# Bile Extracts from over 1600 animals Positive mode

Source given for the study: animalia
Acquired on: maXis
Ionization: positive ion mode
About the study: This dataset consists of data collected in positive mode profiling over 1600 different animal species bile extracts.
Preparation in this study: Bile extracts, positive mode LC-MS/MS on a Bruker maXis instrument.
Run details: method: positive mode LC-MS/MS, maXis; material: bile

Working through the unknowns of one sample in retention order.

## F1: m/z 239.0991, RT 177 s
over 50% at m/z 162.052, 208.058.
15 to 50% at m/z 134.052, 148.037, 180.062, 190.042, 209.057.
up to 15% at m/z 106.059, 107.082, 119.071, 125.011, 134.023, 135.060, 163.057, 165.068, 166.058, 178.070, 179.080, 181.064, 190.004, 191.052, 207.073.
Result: Mass differences fit CH5N to 208.058, CH4O to 207.073, C3H9NO2 to 148.037.

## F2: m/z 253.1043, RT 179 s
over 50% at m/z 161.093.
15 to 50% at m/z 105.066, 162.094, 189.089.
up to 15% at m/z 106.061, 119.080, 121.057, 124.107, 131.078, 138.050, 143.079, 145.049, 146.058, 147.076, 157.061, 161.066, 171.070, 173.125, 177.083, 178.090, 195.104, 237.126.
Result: Formula candidates: C9H13N6O3+ (score 0.31, explains 59%). Mass differences fit CH2O2 + H2O to 189.089. Low-mass fragments fit 119.080 C4H11N2O2+.

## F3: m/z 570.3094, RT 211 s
over 50% at m/z 126.017 [C5H4NO3+], 213.162 [C16H21+], 391.262 [C27H35O2+], 516.273.
15 to 50% at m/z 149.094, 151.108, 171.115 [C13H15+], 179.106 [C11H15O2+], 208.062, 214.164, 231.172 [C16H23O+], 248.095 [C10H18NO4S+], 249.160, 265.156 [C19H21O+], 267.173 [C19H23O+], 269.188 [C19H25O+], 276.125, 363.264, 373.245, 392.268, 409.269, 474.268 [C27H40NO4S+].
Result: Ion formula probably C29H48NO8S+. This scan alone may not settle the call.

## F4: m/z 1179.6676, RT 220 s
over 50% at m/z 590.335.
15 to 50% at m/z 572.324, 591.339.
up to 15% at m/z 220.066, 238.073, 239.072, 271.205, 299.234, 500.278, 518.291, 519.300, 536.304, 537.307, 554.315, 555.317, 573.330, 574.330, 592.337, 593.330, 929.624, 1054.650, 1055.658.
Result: Ion formula probably C58H103N2O18S2+. Another ion of the same compound would help confirm this. Much of the strong signal is not assigned to this ion.

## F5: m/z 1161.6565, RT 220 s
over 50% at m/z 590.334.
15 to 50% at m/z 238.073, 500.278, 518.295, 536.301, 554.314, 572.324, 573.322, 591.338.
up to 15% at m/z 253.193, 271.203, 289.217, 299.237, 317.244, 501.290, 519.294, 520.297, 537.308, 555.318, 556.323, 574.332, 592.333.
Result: Ion formula probably C52H104N2NaO20P2+. Another ion of the same compound would help confirm this. Much of the strong signal is not assigned to this ion.

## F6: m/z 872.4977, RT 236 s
over 50% at m/z 238.073, 471.308, 502.297, 520.305, 538.320, 556.329, 574.341, 596.318.
15 to 50% at m/z 253.192 [C14H25N2O2+], 255.208 [C14H27N2O2+], 266.103, 271.206 [C19H27O+], 395.292, 472.312, 503.302, 521.306, 539.317, 557.330, 575.342, 578.305, 597.323, 721.331.
Result: Ion formula probably C47H66N7O9+. Another ion of the same compound would help confirm this.

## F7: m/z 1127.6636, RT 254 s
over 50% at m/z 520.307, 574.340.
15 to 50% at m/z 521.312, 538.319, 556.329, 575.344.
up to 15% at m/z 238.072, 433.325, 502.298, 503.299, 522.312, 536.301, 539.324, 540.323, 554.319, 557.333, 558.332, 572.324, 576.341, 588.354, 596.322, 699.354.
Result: Composition C58H96N4NaO16+; not identified further. Another ion of the same compound would help confirm this. Much of the strong signal is not assigned to this ion.

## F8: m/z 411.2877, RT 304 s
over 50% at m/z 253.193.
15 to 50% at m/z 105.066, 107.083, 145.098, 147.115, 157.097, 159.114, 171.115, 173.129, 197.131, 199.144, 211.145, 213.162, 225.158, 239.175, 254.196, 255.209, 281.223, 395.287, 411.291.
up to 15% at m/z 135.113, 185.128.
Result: Ion formula probably C27H39O3+. Another ion of the same compound would help confirm this. Much of the strong signal is not assigned to this ion.

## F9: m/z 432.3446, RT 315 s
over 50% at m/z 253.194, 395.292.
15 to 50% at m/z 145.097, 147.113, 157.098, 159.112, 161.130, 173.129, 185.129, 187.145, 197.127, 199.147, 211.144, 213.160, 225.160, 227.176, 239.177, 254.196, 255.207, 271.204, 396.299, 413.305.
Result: Ion formula probably C27H46NO3+. Much of the strong signal is not assigned to this ion.

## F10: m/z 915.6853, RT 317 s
over 50% at m/z 395.293, 413.303.
15 to 50% at m/z 271.203, 396.296, 414.307, 431.311, 466.353 [C27H48NO5+], 469.290, 471.307.
up to 15% at m/z 253.193 [C19H25+], 272.206, 287.197 [C14H27N2O4+], 377.280, 393.279 [C27H37O2+], 397.304 [C22H41N2O4+], 411.289 [C27H39O3+], 412.311, 415.312, 429.300 [C27H41O4+], 432.313, 467.358, 472.310.
Result: C50H95N2O12+; most likely C25H47NO6 as [2M+H]+. No structure assigned. Another ion of the same compound would help confirm this.

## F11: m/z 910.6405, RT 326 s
over 50% at m/z 393.276 [C27H37O2+], 411.287 [C27H39O3+], 429.298 [C27H41O4+], 464.334.
15 to 50% at m/z 271.203 [C19H27O+], 289.213 [C19H29O2+], 394.280, 412.290, 447.308 [C27H43O5+], 465.339.
up to 15% at m/z 251.177 [C19H23+], 253.193 [C19H25+], 269.187, 272.209, 287.199 [C19H27O2+], 395.291 [C27H39O2+], 413.301 [C27H41O3+], 430.302, 431.310, 466.346 [C34H44N+], 469.292, 893.618 [C54H85O10+].
Result: Ion formula probably C54H88NO10+. Another ion of the same compound would help confirm this.

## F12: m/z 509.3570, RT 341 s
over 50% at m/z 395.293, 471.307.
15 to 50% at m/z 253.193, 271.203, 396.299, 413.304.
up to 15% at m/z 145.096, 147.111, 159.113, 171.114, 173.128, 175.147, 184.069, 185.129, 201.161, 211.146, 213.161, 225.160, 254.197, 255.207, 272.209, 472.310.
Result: Low-mass fragments fit 147.111 C6H15N2O2+, 145.096 C6H13N2O2+.

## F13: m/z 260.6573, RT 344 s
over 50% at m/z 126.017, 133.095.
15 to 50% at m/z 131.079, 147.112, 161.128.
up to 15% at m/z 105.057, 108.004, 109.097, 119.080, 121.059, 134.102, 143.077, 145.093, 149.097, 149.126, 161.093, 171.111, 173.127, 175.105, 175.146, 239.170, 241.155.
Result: No confident match or formula.

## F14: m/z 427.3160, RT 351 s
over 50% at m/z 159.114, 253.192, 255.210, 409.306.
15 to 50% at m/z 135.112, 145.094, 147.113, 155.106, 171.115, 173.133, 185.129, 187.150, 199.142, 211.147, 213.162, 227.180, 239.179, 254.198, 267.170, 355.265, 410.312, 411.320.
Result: Composition C28H43O3+; not identified further. This scan alone may not settle the call. Much of the strong signal is not assigned to this ion.

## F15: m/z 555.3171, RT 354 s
over 50% at m/z 289.151 [C12H27NaO4P+], 504.313.
15 to 50% at m/z 126.019, 213.161, 227.175, 250.107, 253.197 [C19H25+], 255.208, 290.157, 379.292.
up to 15% at m/z 145.100, 159.114, 173.127, 189.163, 206.046, 233.091, 238.066, 241.191, 248.095, 269.189, 397.315, 504.220.
Result: Ion formula probably C24H54NaO8P2+. Another ion of the same compound would help confirm this.

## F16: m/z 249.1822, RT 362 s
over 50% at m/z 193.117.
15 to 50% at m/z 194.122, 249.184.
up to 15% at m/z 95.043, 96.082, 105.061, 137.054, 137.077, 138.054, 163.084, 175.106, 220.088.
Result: Ion formula probably C16H25O2+. This scan alone may not settle the call. Much of the strong signal is not assigned to this ion.

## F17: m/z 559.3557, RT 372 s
over 50% at m/z 504.320, 559.359 [C33H51O7+ (precursor)].
15 to 50% at m/z 126.019, 141.015, 159.116 [C12H15+], 185.127, 213.164 [C16H21+], 227.180 [C17H23+], 241.197 [C18H25+], 250.105, 253.185, 255.211 [C19H27+], 379.297 [C27H39O+], 473.321 [C29H45O5+], 505.318 [C29H45O7+].
up to 15% at m/z 147.110, 203.180 [C15H23+], 211.146 [C16H19+], 254.202, 281.231, 397.312 [C27H41O2+], 504.242.
Result: Ion formula probably C33H51O7+. This scan alone may not settle the call.

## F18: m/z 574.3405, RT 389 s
over 50% at m/z 253.191, 255.210 [C19H27+], 271.203 [C19H27O+], 377.278, 395.291 [C27H39O2+], 502.294.
15 to 50% at m/z 126.018 [C5H4NO3+], 159.118 [C12H15+], 209.130, 211.145, 213.163 [C16H21+], 223.144, 225.160, 238.070, 248.090 [C13H14NO4+], 250.106 [C13H16NO4+], 251.171, 254.201, 295.201, 503.310, 520.304, 521.321.
Result: Composition C29H52NO8S+; not identified further. Likely class: Steroids and steroid derivatives.

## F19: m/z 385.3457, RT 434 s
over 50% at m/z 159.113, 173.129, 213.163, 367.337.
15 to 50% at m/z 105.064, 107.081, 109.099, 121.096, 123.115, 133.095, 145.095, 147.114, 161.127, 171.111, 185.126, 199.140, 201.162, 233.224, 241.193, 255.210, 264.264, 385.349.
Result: Composition C27H45O+; not identified further. Much of the strong signal is not assigned to this ion.

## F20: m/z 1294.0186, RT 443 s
over 50% at m/z 184.070 [C7H10N3O3+].
15 to 50% at m/z 647.511.
up to 15% at m/z 185.072, 198.088, 648.514, 649.503, 669.490, 670.498, 830.579, 1294.021 [C70H143N4O12P2+ (precursor)].
Result: Probably SM 30:1;O2, C35H71N2O6P, as [2M+H]+. Another ion of the same compound would help confirm this.

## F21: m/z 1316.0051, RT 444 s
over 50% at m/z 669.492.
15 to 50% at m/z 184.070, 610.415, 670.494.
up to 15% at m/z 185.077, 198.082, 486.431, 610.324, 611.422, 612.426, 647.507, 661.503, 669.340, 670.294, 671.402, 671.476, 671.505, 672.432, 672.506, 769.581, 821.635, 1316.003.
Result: Ion formula probably C70H142N4NaO12P2+. Another ion of the same compound would help confirm this. Much of the strong signal is not assigned to this ion.

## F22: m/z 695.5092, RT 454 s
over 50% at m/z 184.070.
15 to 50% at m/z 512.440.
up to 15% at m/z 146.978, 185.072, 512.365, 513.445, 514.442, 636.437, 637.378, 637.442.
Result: Ion formula probably C39H72N2O6P+.
